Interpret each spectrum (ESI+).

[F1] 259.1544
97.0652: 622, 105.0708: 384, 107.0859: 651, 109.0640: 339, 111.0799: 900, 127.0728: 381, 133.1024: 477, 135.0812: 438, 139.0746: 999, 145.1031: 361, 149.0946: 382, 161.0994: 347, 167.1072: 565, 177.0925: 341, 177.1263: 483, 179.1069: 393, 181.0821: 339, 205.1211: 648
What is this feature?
Likely formula C13H22O5 ([M+H]+, ion C13H23O5+). A better scan would help confirm this. It comes off at 2.6 min.
Assigned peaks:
  97.0652 C6H9O+
  105.0708 C8H9+
  107.0859 C8H11+
  109.0640 C7H9O+
  111.0799 C7H11O+
  135.0812 C9H11O+
  139.0746 C8H11O2+
  167.1072 C10H15O2+
  177.1263 C12H17O+
  179.1069 C11H15O2+
  205.1211 C13H17O2+

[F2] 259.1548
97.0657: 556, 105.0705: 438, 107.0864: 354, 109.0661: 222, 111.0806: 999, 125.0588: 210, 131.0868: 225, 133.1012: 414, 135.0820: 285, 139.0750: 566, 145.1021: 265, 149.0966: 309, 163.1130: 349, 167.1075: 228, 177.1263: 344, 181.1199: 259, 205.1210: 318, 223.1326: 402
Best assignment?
Best ion formula, uncertain: C13H23O5+. A better scan would help confirm this. It comes off at 2.6 min.
Assigned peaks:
  97.0657 C6H9O+
  105.0705 C8H9+
  107.0864 C8H11+
  111.0806 C7H11O+
  125.0588 C7H9O2+
  139.0750 C8H11O2+
  149.0966 C10H13O+
  167.1075 C10H15O2+
  177.1263 C12H17O+
  223.1326 C13H19O3+

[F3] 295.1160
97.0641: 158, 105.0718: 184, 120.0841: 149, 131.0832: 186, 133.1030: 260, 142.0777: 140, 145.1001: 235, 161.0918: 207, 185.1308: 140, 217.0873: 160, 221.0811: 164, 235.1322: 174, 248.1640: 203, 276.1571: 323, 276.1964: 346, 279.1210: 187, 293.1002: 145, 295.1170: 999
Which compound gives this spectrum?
Best ion formula, uncertain: C15H19O6+. A better scan would help confirm this. It comes off at 2.6 min.

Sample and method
Source: Atta texana
Instrument: maXis
Material: fungus garden
Setting: fungus garden layer D
Method: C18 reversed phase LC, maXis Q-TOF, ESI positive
Extract: dichloromethane-methanol (2:1)
Title: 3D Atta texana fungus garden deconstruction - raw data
